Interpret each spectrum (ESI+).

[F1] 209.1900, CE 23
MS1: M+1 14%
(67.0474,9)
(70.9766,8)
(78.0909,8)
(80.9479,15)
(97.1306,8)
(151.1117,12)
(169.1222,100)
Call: Best ion formula, uncertain: C14H25O+. A better scan would help confirm this. Some main peaks are unassigned, so the spectrum may be mixed. RT = 2.4 min

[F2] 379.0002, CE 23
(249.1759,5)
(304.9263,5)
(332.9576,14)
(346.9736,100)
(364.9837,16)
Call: Reads as inorganic or metal-containing ion. RT = 2.4 min

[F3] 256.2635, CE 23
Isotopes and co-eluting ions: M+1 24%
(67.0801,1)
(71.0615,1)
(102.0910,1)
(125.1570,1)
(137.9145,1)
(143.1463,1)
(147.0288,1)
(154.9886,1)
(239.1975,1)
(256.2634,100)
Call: Best ion formula, uncertain: C16H34NO+. Another ion of the same compound would help confirm this. RT = 2.4 min

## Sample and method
Sample origin: Homo sapiens
Mass spectrometer: Thermo Orbitrap Exploris 240
Study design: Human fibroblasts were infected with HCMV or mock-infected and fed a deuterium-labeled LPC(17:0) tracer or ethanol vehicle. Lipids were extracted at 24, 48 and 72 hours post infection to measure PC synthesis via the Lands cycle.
Run details: strain: HFF-hTERT fibroblasts; treatment: mock infection; material: cultured fibroblast cells; time: 72 hours post infection; sample source: Primary human fibroblast cells (HFF)
Dataset: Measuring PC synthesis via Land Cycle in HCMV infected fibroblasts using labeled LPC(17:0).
